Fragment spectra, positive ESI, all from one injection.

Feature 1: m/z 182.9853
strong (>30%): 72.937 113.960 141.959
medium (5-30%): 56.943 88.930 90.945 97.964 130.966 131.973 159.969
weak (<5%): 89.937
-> Reads as inorganic or metal-containing ion. Estimated probability 0.80. It comes off at 53 s.

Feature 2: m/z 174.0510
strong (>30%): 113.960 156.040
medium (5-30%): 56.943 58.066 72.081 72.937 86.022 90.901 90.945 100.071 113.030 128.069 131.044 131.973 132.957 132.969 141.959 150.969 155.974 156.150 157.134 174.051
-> Ion formula probably C5H8N3O4+. Much of the strong signal is not assigned to this ion. It comes off at 53 s.

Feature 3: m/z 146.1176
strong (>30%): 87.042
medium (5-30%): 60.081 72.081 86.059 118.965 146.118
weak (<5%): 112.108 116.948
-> Composition C7H16NO2+; not identified further. This scan alone may not settle the call. Much of the strong signal is not assigned to this ion. It comes off at 53 s.

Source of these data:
Species: Caenorhabditis elegans
MS platform: Q Exactive HF
Study design: Comparative metabolomics of C. elegans mutants lacking lysosome-related organelles (glo-1) or carboxylesterases (cest genes) against wild type, to find which modular ascarosides and glucosides depend on them. Worm body (endo) and spent medium (exo) extracts were analysed.
Preparation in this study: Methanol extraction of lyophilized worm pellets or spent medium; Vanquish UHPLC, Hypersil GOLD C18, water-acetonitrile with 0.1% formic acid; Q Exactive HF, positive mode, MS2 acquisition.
Method: positive ion mode
Material: worm body (endo-metabolome)
Genotype: cest-33 mutant
Study: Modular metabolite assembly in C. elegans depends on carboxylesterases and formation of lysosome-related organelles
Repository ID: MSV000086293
